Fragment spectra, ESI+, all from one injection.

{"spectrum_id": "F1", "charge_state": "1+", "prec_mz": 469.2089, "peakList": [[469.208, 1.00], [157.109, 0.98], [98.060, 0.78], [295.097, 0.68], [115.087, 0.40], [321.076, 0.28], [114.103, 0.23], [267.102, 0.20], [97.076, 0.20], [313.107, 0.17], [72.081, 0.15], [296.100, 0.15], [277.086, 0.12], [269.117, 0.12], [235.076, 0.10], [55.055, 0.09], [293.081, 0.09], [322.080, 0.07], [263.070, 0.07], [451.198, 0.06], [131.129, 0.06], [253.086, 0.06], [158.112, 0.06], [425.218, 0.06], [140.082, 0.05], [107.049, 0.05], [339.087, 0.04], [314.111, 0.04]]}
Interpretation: Ion C24H29N4O6+, likely [M+H]+ of C24H28N4O6; structure open. (p = 0.84). tR 175 s.
Peak assignments: 55.055: C4H7+; 72.081: C4H10N+; 97.076: C5H9N2+; 98.060: C5H8NO+; 107.049: C7H7O+; 114.103: C5H12N3+; 115.087: C5H11N2O+; 131.129: C5H15N4+; 140.082: C6H10N3O+; 157.109: C6H13N4O+; 235.076: C16H11O2+; 253.086: C16H13O3+; 263.070: C17H11O3+; 267.102: C17H15O3+; 269.117: C17H17O3+; 277.086: C18H13O3+; 293.081: C18H13O4+; 295.097: C18H15O4+; 313.107: C18H17O5+; 321.076: C19H13O5+; 339.087: C19H15O6+; 425.218: C23H29N4O4+ (CO2 lost); 451.198: C24H27N4O5+ (H2O lost); 469.208: C24H29N4O6+ (precursor)

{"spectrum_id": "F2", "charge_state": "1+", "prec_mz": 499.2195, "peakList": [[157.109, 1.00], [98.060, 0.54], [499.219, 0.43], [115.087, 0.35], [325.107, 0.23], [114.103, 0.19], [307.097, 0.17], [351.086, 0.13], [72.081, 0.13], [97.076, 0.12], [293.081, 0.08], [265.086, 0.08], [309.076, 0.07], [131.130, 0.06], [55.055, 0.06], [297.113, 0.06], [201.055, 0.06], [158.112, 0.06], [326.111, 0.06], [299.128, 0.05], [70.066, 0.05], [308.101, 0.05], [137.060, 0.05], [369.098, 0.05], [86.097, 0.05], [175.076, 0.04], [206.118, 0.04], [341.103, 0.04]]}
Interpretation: Ion C25H31N4O7+, likely [M+H]+ of C25H30N4O7; structure open. (p = 0.80). tR 177 s.
Structure candidates for C25H30N4O7 [M+H]+, most likely first: 0.13 COc1cc(C2Oc3c(OC)cc(C=CC(=O)O)cc3C2C(=O)NCCCCNC(=N)N)ccc1O (in silico); 0.87 not listed
Peak assignments: 55.055: C4H7+; 70.066: C4H8N+; 72.081: C4H10N+; 86.097: C5H12N+; 97.076: C5H9N2+; 98.060: C5H8NO+; 114.103: C5H12N3+; 115.087: C5H11N2O+; 131.130: C5H15N4+; 137.060: C8H9O2+; 157.109: C6H13N4O+; 175.076: C11H11O2+; 201.055: C12H9O3+; 206.118: C12H16NO2+; 265.086: C17H13O3+; 293.081: C18H13O4+; 297.113: C18H17O4+; 299.128: C18H19O4+; 307.097: C19H15O4+; 309.076: C18H13O5+; 325.107: C19H17O5+; 351.086: C20H15O6+; 369.098: C20H17O7+; 499.219: C25H31N4O7+ (precursor)

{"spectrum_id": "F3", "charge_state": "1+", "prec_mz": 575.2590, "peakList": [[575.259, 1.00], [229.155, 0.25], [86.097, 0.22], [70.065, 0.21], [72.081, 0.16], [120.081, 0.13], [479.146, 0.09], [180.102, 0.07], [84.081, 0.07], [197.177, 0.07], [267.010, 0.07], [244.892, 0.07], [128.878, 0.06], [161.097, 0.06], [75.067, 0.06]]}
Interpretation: Low-mass fragments fit 120.081 C8H10N+, 86.097 C5H12N+, 84.081 C5H10N+, 72.081 C4H10N+, 70.065 C4H8N+. tR 178 s.

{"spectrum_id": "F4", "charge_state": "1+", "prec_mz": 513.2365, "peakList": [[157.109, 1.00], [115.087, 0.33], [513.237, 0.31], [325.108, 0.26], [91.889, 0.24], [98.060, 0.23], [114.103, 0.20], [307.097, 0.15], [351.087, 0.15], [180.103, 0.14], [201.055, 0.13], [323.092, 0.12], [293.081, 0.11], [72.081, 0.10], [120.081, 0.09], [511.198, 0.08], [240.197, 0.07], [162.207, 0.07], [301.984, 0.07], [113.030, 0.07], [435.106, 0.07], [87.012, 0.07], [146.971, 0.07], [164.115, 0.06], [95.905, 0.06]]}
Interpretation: Low-mass fragments fit 157.109 C6H13N4O+, 120.081 C8H10N+, 115.087 C5H11N2O+, 114.103 C5H12N3+, 98.060 C5H8NO+, 72.081 C4H10N+. tR 199 s.

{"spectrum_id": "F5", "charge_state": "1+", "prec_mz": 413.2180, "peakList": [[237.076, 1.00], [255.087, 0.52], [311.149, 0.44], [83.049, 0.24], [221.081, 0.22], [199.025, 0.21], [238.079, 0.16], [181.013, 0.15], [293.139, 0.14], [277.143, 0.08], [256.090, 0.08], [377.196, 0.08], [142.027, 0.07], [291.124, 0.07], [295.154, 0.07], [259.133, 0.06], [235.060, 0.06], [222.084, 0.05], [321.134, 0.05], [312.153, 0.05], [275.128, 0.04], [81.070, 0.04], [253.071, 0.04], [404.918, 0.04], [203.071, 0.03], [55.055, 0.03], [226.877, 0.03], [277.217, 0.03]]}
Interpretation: Best ion formula, uncertain: C21H33O8+. (p = 0.63). tR 202 s.
Peak assignments: 81.070: C6H9+; 83.049: C5H7O+; 181.013: C8H5O5+; 199.025: C8H7O6+; 221.081: C12H13O4+; 237.076: C12H13O5+; 253.071: C12H13O6+; 255.087: C12H15O6+; 277.143: C16H21O4+; 293.139: C16H21O5+; 295.154: C16H23O5+; 311.149: C16H23O6+; 377.196: C21H29O6+ (2 H2O lost)

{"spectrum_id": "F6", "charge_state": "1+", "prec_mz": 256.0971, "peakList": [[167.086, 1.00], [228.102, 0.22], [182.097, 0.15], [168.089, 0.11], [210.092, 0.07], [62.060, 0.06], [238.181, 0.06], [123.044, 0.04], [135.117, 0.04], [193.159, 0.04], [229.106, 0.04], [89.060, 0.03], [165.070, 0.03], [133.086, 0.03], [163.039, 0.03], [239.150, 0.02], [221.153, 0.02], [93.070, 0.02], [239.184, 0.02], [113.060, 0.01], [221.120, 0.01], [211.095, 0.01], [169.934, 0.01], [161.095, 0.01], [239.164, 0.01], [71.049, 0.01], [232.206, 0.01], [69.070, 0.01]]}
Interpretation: Best ion formula, uncertain: C15H14NO3+. The call may need more than this one scan. (p = 0.58). tR 205 s.
Peak assignments: 167.086: C13H11+ (C2H3NO3 lost); 182.097: C13H12N+ (C2H2O3 lost); 210.092: C14H12NO+ (CH2O2 lost); 228.102: C14H14NO2+ (CO lost)

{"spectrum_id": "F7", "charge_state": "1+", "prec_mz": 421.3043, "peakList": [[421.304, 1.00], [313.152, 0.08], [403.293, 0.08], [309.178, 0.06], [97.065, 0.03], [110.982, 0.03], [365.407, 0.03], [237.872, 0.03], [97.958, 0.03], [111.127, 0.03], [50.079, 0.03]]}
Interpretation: The ion is C22H42N2NaO4+. This ion alone may not settle the call. tR 209 s.

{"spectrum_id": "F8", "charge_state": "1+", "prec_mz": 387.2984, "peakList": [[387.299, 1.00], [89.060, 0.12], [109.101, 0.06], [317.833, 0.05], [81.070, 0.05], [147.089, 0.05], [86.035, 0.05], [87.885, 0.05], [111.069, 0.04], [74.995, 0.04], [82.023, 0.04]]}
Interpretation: A weak lead: FA 18:3;O amide of putrescine, C22H40N2O2, [M+Na]+. This ion alone may not settle the call. (p = 0.76). tR 242 s.
Peak assignments: 81.070: C6H9+; 109.101: C8H13+; 147.089: C7H12N2Na+; 387.299: C22H40N2NaO2+ (precursor)

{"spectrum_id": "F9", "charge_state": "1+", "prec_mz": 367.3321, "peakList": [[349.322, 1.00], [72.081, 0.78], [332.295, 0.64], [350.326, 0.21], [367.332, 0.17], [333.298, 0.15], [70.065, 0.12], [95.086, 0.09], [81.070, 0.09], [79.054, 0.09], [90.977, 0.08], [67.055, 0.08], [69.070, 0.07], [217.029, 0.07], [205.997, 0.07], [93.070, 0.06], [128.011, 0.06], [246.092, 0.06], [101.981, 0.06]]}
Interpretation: A weak lead: FA 18:2;O amide of putrescine, C22H42N2O2, [M+H]+. (p = 0.79). tR 245 s.
Peak assignments: 67.055: C5H7+; 69.070: C5H9+; 70.065: C4H8N+; 72.081: C4H10N+; 79.054: C6H7+; 81.070: C6H9+; 93.070: C7H9+; 95.086: C7H11+; 332.295: C22H38NO+ (H2O + NH3 lost); 349.322: C22H41N2O+ (H2O lost); 367.332: C22H43N2O2+ (precursor)

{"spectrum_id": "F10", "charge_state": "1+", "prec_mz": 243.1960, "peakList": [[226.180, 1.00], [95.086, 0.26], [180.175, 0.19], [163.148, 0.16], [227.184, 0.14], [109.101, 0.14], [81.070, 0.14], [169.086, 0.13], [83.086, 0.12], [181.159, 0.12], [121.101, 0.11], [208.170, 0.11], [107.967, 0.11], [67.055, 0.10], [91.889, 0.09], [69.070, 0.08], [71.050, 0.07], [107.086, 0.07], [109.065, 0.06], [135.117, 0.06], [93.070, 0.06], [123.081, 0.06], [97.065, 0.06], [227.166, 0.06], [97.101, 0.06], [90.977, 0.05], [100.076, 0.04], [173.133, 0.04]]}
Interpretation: Low-mass fragments fit 109.101 C8H13+, 97.101 C7H13+, 97.065 C6H9O+, 95.086 C7H11+, 83.086 C6H11+, 81.070 C6H9+, 71.050 C4H7O+, 69.070 C5H9+, 67.055 C5H7+. tR 257 s.

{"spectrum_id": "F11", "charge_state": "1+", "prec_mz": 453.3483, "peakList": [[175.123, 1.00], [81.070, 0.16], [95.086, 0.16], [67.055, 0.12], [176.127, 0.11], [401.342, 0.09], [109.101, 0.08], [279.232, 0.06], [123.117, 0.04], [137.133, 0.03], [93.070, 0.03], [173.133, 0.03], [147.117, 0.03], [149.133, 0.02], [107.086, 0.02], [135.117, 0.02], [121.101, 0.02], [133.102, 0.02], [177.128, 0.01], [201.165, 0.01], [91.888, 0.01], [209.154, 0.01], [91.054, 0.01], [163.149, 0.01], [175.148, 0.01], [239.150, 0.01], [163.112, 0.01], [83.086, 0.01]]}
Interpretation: Best ion formula, uncertain: C29H45N2O2+. (p = 0.82). tR 293 s.
Peak assignments: 67.055: C5H7+; 81.070: C6H9+; 95.086: C7H11+; 109.101: C8H13+; 123.117: C9H15+; 175.123: C11H15N2+; 279.232: C18H31O2+

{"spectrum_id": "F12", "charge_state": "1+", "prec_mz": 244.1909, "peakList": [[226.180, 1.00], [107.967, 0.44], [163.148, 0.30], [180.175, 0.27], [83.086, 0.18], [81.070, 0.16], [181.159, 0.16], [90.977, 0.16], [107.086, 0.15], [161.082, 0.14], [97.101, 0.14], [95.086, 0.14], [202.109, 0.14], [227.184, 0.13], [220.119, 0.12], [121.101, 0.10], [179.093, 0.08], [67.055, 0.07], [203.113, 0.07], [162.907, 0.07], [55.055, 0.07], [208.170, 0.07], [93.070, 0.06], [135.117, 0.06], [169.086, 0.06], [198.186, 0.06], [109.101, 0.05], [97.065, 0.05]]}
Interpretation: Ion C13H26NO3+, likely [M+H]+ of C13H25NO3; structure open. A better scan would help confirm this. (p = 0.90). tR 439 s.
Structure candidates for C13H25NO3 [M+H]+, most likely first: 0.12 13-amino-13-oxotridecanoic acid, NC(=O)CCCCCCCCCCCC(=O)O (in silico); 0.04 N-Undecanoylglycine, CCCCCCCCCCC(=O)NCC(=O)O; 0.84 not listed
Peak assignments: 55.055: C4H7+; 67.055: C5H7+; 81.070: C6H9+; 83.086: C6H11+; 93.070: C7H9+; 95.086: C7H11+; 97.065: C6H9O+; 97.101: C7H13+; 107.086: C8H11+; 109.101: C8H13+; 121.101: C9H13+; 135.117: C10H15+; 163.148: C12H19+ (CH7NO3 lost); 180.175: C12H22N+ (CH2O2 + H2O lost); 181.159: C12H21O+ (CH5NO2 lost); 198.186: C12H24NO+ (CH2O2 lost); 208.170: C13H22NO+ (2 H2O lost); 226.180: C13H24NO2+ (H2O lost)

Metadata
Source: Homo sapiens
Mass spectrometer: Q Exactive
Preparation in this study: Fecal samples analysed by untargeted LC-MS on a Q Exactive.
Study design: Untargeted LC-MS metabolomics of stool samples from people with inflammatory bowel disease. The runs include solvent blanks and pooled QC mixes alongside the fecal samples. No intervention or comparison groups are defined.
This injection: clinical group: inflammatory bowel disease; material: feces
Project: IBD Stool Samples Metabolomics
